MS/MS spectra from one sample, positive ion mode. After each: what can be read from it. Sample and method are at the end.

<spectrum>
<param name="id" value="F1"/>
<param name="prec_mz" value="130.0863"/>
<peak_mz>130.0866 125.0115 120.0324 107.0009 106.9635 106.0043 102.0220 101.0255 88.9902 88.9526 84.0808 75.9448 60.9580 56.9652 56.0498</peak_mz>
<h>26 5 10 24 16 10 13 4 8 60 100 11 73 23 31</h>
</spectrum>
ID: [M+H]+ of C6H11NO2, probably Pipecolic acid, O=C(O)C1CCCCN1. Much of the strong signal is not assigned to this ion. It comes off at 67 s.

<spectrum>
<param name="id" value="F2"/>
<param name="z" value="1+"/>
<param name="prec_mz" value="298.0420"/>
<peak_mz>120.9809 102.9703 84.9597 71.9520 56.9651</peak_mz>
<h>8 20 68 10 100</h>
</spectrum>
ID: Reads as inorganic or metal-containing ion. It comes off at 67 s.

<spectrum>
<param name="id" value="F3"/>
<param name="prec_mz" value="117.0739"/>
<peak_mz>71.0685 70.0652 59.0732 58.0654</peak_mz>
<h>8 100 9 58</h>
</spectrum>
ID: [M+H]+ of C5H9NO2, probably Proline, O=C(O)C1CCCN1. Class: Carboxylic acids and derivatives. What was isolated is the M+1 isotope of that ion. It comes off at 77 s.

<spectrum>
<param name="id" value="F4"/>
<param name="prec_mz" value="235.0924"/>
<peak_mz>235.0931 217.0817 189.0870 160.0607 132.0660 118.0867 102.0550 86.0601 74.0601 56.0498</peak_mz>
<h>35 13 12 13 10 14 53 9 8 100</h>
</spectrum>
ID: [M+H]+ of C8H14N2O6, probably Ethylenediaminetriacetic acid, O=C(O)CNCCN(CC(=O)O)CC(=O)O. It comes off at 76 s.
Assigned peaks: 235.0931 C8H15N2O6+ precursor; 217.0817 C8H13N2O5+ (loss of H2O); 189.0870 C7H13N2O4+ (loss of CH2O2); 160.0607 C6H10NO4+ (loss of C2H5NO2); 132.0660 C5H10NO3+; 118.0867 C5H12NO2+; 102.0550 C4H8NO2+; 86.0601 C4H8NO+; 74.0601 C3H8NO+; 56.0498 C3H6N+
Chance of each structure for C8H14N2O6 [M+H]+: Ethylenediaminetriacetic acid, O=C(O)CNCCN(CC(=O)O)CC(=O)O: 71%; none of these: 29%

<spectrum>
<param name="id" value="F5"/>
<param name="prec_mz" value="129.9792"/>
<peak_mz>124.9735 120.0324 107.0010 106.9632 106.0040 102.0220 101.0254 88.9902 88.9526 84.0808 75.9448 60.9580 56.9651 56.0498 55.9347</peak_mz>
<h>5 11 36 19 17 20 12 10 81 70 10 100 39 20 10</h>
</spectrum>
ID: Probably not a sample metabolite as such: nickel adduct ion, NiC3H6NO+. A better scan would help confirm this. It comes off at 66 s.

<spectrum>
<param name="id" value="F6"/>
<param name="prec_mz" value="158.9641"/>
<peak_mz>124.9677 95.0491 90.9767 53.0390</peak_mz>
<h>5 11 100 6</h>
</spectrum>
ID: Reads as inorganic or metal-containing ion. It comes off at 73 s.

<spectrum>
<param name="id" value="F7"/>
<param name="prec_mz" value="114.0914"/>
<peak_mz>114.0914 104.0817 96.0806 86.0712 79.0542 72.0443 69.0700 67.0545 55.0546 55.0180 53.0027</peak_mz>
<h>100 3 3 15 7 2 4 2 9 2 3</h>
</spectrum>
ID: Ion formula C6H12NO+; adduct and structure open. It comes off at 75 s.
Assigned peaks: 114.0914 C6H12NO+ precursor; 96.0806 C6H10N+ (loss of H2O); 79.0542 C6H7+ (loss of H2O + NH3); 72.0443 C3H6NO+ (loss of C3H6); 69.0700 C5H9+ (loss of CH3NO); 67.0545 C5H7+ (loss of CH5NO); 55.0546 C4H7+ (loss of C2H5NO); 55.0180 C3H3O+ (loss of C3H9N); 53.0027 C3HO+ (loss of C3H11N)

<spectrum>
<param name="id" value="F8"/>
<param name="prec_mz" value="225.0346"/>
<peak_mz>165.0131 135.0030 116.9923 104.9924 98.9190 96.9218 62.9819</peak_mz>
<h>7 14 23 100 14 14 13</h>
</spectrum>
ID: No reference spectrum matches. Candidate ion formulas, none certain: C7H14O4PS+ 0.20; C5H9N2O8+ 0.15. Losses from the precursor: C6H10O5 to 62.9819. It comes off at 74 s.

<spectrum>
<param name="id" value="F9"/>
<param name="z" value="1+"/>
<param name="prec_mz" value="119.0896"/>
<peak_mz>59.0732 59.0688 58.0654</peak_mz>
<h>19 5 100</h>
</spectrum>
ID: Ion formula C5H12NO2+; adduct and structure open. What was isolated is the M+1 isotope of that ion. It comes off at 76 s.

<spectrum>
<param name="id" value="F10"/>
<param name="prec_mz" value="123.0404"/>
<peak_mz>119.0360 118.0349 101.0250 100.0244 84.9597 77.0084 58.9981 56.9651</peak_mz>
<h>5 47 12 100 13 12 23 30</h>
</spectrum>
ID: Probably not a sample metabolite as such: magnesium adduct ion, MgC4H7N2O+. It comes off at 67 s.

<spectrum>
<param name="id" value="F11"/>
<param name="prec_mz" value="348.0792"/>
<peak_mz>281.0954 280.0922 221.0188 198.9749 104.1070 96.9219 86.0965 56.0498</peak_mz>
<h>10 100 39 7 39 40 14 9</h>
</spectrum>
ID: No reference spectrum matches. Formula: undetermined. Low-mass fragments fit 104.1070 C5H14NO+, 86.0965 C5H12N+, 56.0498 C3H6N+. Possible markers: 104.1070 (choline). It comes off at 72 s.

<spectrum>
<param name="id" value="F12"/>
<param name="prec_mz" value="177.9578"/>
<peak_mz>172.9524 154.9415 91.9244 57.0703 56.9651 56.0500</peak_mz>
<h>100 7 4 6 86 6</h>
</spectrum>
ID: Reads as inorganic or metal-containing ion. It comes off at 68 s.

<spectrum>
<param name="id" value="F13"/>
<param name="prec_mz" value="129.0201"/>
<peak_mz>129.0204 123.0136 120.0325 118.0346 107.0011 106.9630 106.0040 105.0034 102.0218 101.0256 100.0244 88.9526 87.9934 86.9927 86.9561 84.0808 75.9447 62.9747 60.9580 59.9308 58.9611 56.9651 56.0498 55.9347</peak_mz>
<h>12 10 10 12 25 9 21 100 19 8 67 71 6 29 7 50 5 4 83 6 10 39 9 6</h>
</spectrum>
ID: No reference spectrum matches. Formula: undetermined. Losses from the precursor: C5H8 to 60.9580. It comes off at 66 s.

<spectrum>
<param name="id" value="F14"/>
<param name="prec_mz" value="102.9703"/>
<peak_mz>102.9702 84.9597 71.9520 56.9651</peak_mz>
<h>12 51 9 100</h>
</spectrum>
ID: Reads as inorganic or metal-containing ion. It comes off at 66 s.

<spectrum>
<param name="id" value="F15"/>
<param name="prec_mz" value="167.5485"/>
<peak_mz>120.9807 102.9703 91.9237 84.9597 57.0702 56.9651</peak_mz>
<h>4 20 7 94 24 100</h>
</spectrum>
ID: Reads as inorganic or metal-containing ion. It comes off at 67 s.

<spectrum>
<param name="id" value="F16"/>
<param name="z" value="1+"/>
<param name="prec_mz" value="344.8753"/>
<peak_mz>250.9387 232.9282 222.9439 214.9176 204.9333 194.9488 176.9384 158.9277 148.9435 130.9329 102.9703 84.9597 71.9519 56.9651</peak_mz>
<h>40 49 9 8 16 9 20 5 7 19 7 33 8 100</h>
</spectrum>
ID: Reads as inorganic or metal-containing ion. It comes off at 66 s.

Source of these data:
Sample origin: Homo sapiens
Instrument: Q Exactive
Clinical group: first episode psychosis
Material: plasma
Study: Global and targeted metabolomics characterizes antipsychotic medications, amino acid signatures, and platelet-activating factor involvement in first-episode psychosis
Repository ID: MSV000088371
